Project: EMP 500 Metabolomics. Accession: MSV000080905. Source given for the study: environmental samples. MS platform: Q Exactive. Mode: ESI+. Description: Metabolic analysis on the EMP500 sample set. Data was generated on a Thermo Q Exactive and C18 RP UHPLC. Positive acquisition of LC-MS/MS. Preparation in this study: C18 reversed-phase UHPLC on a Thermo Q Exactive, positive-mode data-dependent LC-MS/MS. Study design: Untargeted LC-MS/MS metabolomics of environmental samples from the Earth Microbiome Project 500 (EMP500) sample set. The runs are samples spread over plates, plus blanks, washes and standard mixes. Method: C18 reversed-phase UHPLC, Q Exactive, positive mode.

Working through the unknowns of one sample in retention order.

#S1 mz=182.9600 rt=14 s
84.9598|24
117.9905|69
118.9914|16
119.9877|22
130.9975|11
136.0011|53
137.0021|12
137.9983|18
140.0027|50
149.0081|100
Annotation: Unassigned.

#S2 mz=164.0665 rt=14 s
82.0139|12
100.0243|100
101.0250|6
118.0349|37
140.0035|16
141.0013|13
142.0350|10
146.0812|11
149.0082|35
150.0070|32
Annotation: Probably not a sample metabolite as such: magnesium adduct ion, MgC6H10N3O+. Estimated probability 0.82.

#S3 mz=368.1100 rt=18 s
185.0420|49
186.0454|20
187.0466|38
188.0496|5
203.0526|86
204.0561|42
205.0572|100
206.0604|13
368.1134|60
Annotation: Ranked ion formulas (unconfirmed): C18H19NNaO6+ (100% of fragment height).

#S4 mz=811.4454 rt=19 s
84.9005|7
85.0285|74 <C4H5O2+>
97.0288|29 <C5H5O2+>
117.0261|7
122.0816|7
127.0391|100 <C6H7O3+>
145.0496|78 <C6H9O4+>
448.2567|7
574.1821|9
778.7922|8
Annotation: Ion C42H67O15+, likely [M+H]+ of C42H66O15; structure open. Estimated probability 0.72.

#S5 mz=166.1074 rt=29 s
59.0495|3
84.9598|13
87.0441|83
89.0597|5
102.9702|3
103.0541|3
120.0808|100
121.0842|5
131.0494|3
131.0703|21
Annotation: Ion C6H16NO4+, likely [M+NH4]+ of C6H12O4; structure open. Some main peaks are unassigned, so the spectrum may be mixed.

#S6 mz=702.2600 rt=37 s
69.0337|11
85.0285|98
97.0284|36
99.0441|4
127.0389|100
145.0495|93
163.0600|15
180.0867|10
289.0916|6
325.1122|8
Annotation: Ranked ion formulas (unconfirmed): C31H44NO17+ (93% of fragment height). If right, neutral C31H40O17, [M+NH4]+. If C31H44NO17+: assigned ions: 325.1122 C12H21O10+, 289.0916 C12H17O8+, 180.0867 C6H14NO5+, 163.0600 C6H11O5+, 145.0495 C6H9O4+, 127.0389 C6H7O3+, 99.0441 C5H7O2+, 97.0284 C5H5O2+, 85.0285 C4H5O2+, 69.0337 C4H5O+.

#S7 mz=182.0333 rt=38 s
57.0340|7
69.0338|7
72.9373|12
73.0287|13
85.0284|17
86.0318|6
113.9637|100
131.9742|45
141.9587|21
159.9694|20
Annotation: Small ions: 73.0287 C3H5O2+.

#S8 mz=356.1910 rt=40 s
73.0286|80 <C3H5O2+>
87.0440|18 <C4H7O2+>
89.0597|100 <C4H9O2+>
117.0181|54 <C4H5O4+>
122.0812|10
133.0857|63
177.1116|12 <C8H17O4+ (C6H13NO5 lost)>
239.1487|9 <C10H23O6+ (C4H7NO3 lost)>
283.1746|12 <C12H27O7+ (C2H3NO2 lost)>
311.1335|13 <C12H23O9+ (C2H7N lost)>
Annotation: Ion C14H30NO9+, likely [M+NH4]+ of C14H26O9; structure open. Estimated probability 0.75.
Structure candidates for C14H26O9 [M+NH4]+, most likely first: O=C(O)CCOCCOCCOCCOCCOCCC(=O)O 10% | other 90%

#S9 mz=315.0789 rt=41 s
87.0440|7 <C4H7O2+>
89.0597|12 <C4H9O2+>
103.0389|3 <C4H7O3+>
122.0810|6 <C4H12NO3+ (C6H4NNaO5 lost)>
133.0858|11
149.0593|3 <C9H9O2+ (CH7N2NaO6 lost)>
182.0420|8 <C6H9NNaO4+ (C4H7NO4 lost)>
257.0735|5 <C8H14N2NaO6+ (C2H2O2 lost)>
269.1584|9
315.0789|100 <precursor>
Annotation: Tentatively EDTA, O=C(O)CN(CCN(CC(=O)O)CC(=O)O)CC(=O)O (C10H16N2O8, [M+Na]+). This ion alone may not settle the call. Estimated probability 0.62.

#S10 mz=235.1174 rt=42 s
59.0495|16 <C3H7O+ (C7H12O5 lost)>
87.0441|70 <C4H7O2+ (C6H12O4 lost)>
89.0597|61 <C4H9O2+ (C6H10O4 lost)>
102.0549|52
103.0389|100 <C4H7O3+ (C6H12O3 lost)>
113.9637|34
131.9743|16
132.0654|18
133.0859|18
160.0604|21
Annotation: Ion formula probably C10H19O6+. Estimated probability 0.77.
Structure candidates, most likely first: O=C1COCCOCCOCCOCCO1 as [M+H]+ (in silico) 11% | O=C(CO)OCCOCCOCCOCCO as [M+H-H2O]+ 3% | other 86%

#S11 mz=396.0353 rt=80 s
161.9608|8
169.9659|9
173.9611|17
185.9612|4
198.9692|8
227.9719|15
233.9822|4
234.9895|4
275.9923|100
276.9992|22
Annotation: Reads as inorganic or metal-containing ion. Estimated probability 0.80.

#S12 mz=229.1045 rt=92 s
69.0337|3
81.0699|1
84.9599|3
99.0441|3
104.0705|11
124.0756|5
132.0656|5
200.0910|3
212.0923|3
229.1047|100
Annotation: Small ions: 104.0705 C4H10NO2+.

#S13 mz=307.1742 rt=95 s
73.0650|8 <C4H9O+>
85.0284|5 <C4H5O2+>
87.0441|100 <C4H7O2+>
89.0596|12 <C4H9O2+>
99.0440|11 <C5H7O2+>
113.0232|5 <C5H5O3+ (C9H22O4 lost)>
113.0596|8 <C6H9O2+ (C8H18O5 lost)>
127.0389|9 <C6H7O3+ (C8H20O4 lost)>
131.0702|9 <C6H11O3+ (C8H16O4 lost)>
139.0389|6 <C7H7O3+ (C7H20O4 lost)>
Annotation: Ion formula probably C14H27O7+. This ion alone may not settle the call. Estimated probability 0.59.

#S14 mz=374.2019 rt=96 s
87.0441|100 <C4H7O2+>
89.0597|51 <C4H9O2+>
99.0440|21 <C5H7O2+>
103.0389|40 <C4H7O3+>
131.0702|16 <C6H11O3+>
133.0858|31
145.0494|17 <C6H9O4+>
175.0964|11 <C8H15O4+ (C6H17NO6 lost)>
177.1120|8 <C8H17O4+ (C6H15NO6 lost)>
217.1046|13
Annotation: Ion formula probably C14H32NO10+. Estimated probability 0.61.

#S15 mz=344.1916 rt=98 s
59.0496|14 <C3H7O+>
87.0441|91 <C4H7O2+>
89.0597|56 <C4H9O2+>
99.0440|53 <C5H7O2+>
103.0389|100 <C4H7O3+>
103.0752|15 <C5H11O2+>
133.0858|26
145.0495|31 <C6H9O4+ (C7H21NO5 lost)>
177.1121|17 <C8H17O4+ (C5H13NO5 lost)>
277.1274|15 <C12H21O7+ (CH9NO2 lost)>
Annotation: Ion C13H30NO9+, likely [M+NH4]+ of C13H26O9; structure open. Estimated probability 0.79.

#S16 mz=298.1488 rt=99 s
73.0286|100 <C3H5O2+>
87.0441|24 <C4H7O2+>
89.0597|32 <C4H9O2+>
103.0389|36 <C4H7O3+ (C7H17NO5 lost)>
103.0753|17 <C5H11O2+ (C6H13NO6 lost)>
115.0753|26 <C6H11O2+ (C5H13NO6 lost)>
133.0858|25
207.1226|15 <C9H19O5+ (C2H5NO3 lost)>
253.1282|17 <C10H21O7+ (CH3NO lost)>
253.1647|17
Annotation: Ion formula probably C11H24NO8+. Estimated probability 0.53.
Structure candidates for C11H20O8 [M+NH4]+, most likely first: O=COCCOCCOCCOCCOCC(=O)O (in silico) 10% | other 90%

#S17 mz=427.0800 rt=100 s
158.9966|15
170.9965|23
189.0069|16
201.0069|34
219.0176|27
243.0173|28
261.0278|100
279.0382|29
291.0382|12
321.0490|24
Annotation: Ranked ion formulas (unconfirmed): C17H19N2O9S+ (93% of fragment height). If right, neutral C17H18N2O9S, [M+H]+. If C17H19N2O9S+: fragment formulas: 321.0490 C17H9N2O5+, 261.0278 C6H13O9S+, 243.0173 C6H11O8S+, 219.0176 C4H11O8S+, 201.0069 C4H9O7S+, 189.0069 C3H9O7S+, 170.9965 C3H7O6S+, 158.9966 C2H7O6S+.

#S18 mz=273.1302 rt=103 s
58.0655|10
81.0699|1
115.0389|1
123.1168|3 <C9H15+ (C2H7NaO6 lost)>
124.0757|1
140.1437|1
211.0963|1
241.1045|36 <C10H18NaO5+ (CH4O lost)>
242.1076|2
273.1304|100 <precursor>
Annotation: Ion formula probably C11H22NaO6+. This ion alone may not settle the call. Estimated probability 0.72.

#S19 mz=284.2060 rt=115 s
73.0650|66 <C4H9O+>
89.0597|100 <C4H9O2+ (C8H21NO4 lost)>
117.0910|76 <C6H13O2+ (C6H17NO4 lost)>
133.0859|54
134.0892|3
161.1172|16
177.1121|10
223.1539|3
239.1488|4
267.1798|50 <C12H27O6+ (NH3 lost)>
Annotation: Tentatively 3,6,9,12,15-Pentaoxaheptadecan-1-ol, CCOCCOCCOCCOCCOCCO (C12H26O6, [M+NH4]+). Class: Organooxygen compounds. Estimated probability 0.62.
Structure candidates for C12H26O6 [M+NH4]+, most likely first: 3,6,9,12,15-Pentaoxaheptadecan-1-ol, CCOCCOCCOCCOCCOCCO 62% | other 38%

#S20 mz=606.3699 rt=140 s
73.0286|18 <C3H5O2+>
87.0441|18 <C4H7O2+>
89.0597|97 <C4H9O2+>
99.0440|12 <C5H7O2+>
103.0389|12 <C4H7O3+>
127.0753|100 <C7H11O2+>
133.0858|64
157.0860|34 <C8H13O3+>
177.1121|16 <C8H17O4+>
201.1120|15 <C10H17O4+>
Annotation: Ion C26H56NO14+, likely [M+NH4]+ of C26H52O14; structure open. Estimated probability 0.90.

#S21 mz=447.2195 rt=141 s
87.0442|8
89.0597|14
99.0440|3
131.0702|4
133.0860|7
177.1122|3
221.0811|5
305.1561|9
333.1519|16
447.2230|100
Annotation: Small ions: 89.0597 C4H9O2+, 87.0442 C4H7O2+. Commonly read as 89.0597 (polyethylene glycol unit), though other structures fit. Ranked ion formulas (unconfirmed): C19H36NaO10+ (94% of fragment height).

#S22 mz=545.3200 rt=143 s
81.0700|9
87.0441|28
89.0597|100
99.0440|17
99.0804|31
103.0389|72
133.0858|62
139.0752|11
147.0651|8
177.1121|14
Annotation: Small ions: 103.0389 C4H7O3+, 89.0597 C4H9O2+, 87.0441 C4H7O2+, 81.0700 C6H9+. Commonly read as 89.0597 (polyethylene glycol unit), though other structures fit. Ranked ion formulas (unconfirmed): C30H45N2O7+ (97% of fragment height).

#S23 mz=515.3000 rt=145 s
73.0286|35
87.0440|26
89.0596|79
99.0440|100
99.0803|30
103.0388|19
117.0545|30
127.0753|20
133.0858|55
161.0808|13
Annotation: Ranked ion formulas (unconfirmed): C30H43O7+ (97% of fragment height). If C30H43O7+: main product ions: 161.0808 C7H13O4+, 127.0753 C7H11O2+, 117.0545 C5H9O3+, 103.0388 C4H7O3+, 99.0803 C6H11O+, 99.0440 C5H7O2+, 87.0440 C4H7O2+, 73.0286 C3H5O2+.

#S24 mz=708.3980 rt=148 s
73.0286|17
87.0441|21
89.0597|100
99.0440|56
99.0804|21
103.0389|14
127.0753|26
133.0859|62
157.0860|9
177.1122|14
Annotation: Small ions: 157.0860 C8H13O3+, 127.0753 C7H11O2+, 103.0389 C4H7O3+, 99.0804 C6H11O+, 99.0440 C5H7O2+, 89.0597 C4H9O2+, 87.0441 C4H7O2+, 73.0286 C3H5O2+. Commonly read as 89.0597 (polyethylene glycol unit), though other structures fit. Ranked ion formulas (unconfirmed): C37H58NO12+ (100% of fragment height).

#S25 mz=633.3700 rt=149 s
73.0286|9 <C3H5O2+>
81.0700|10 <C6H9+>
87.0441|27 <C4H7O2+>
89.0597|100 <C4H9O2+>
99.0440|25 <C5H7O2+>
99.0804|24 <C6H11O+>
103.0389|59 <C4H7O3+>
133.0858|63
143.1066|10 <C8H15O2+>
177.1120|14 <C8H17O4+>
Annotation: Ion C28H57O15+, likely [M+H]+ of C28H56O15; structure open. Estimated probability 0.75.

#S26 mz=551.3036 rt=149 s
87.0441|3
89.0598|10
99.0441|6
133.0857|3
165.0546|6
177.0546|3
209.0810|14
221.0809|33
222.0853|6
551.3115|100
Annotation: Small ions: 99.0441 C5H7O2+, 89.0598 C4H9O2+, 87.0441 C4H7O2+. Commonly read as 89.0598 (polyethylene glycol unit), though other structures fit. Ranked ion formulas (unconfirmed): C24H48NaO12+ (87% of fragment height).

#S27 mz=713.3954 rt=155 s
87.0440|4 <C4H7O2+>
89.0597|5 <C4H9O2+>
99.0441|21 <C5H7O2+>
101.0234|6 <C4H5O3+>
133.0860|1
178.8464|1
266.9408|1
552.0247|1
641.3716|5
713.3935|100 <precursor>
Annotation: Ion C31H62NaO16+, likely [M+Na]+ of C31H62O16; structure open. This ion alone may not settle the call. Estimated probability 0.74.

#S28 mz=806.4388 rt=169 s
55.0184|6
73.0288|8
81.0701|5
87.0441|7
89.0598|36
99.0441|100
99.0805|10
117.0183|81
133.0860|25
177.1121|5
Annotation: Small ions: 99.0805 C6H11O+, 99.0441 C5H7O2+, 89.0598 C4H9O2+, 87.0441 C4H7O2+, 81.0701 C6H9+, 73.0288 C3H5O2+, 55.0184 C3H3O+. Commonly read as 89.0598 (polyethylene glycol unit), though other structures fit.

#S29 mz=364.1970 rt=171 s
55.0183|4 <C3H3O+>
81.0702|3
99.0441|100 <C5H7O2+ (piece *CCOC(=O)C=C)>
100.0475|3
129.0546|2
165.0546|2
185.0423|10
203.0526|21
293.1021|3
329.1963|3
Annotation: [M+NH4]+ of C16H26O8, probably C=CC(=O)OCCOCCOCCOCCOCCOC(=O)C=C. Class: Carboxylic acids and derivatives. Estimated probability 0.74.
Structure candidates for C16H26O8 [M+NH4]+, most likely first: C=CC(=O)OCCOCCOCCOCCOCCOC(=O)C=C 74% | other 26%

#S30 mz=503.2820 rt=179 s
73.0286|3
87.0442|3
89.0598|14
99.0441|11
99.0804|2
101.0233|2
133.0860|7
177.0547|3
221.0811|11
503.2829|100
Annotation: Small ions: 101.0233 C4H5O3+, 99.0804 C6H11O+, 99.0441 C5H7O2+, 89.0598 C4H9O2+, 87.0442 C4H7O2+, 73.0286 C3H5O2+. Commonly read as 89.0598 (polyethylene glycol unit), though other structures fit.
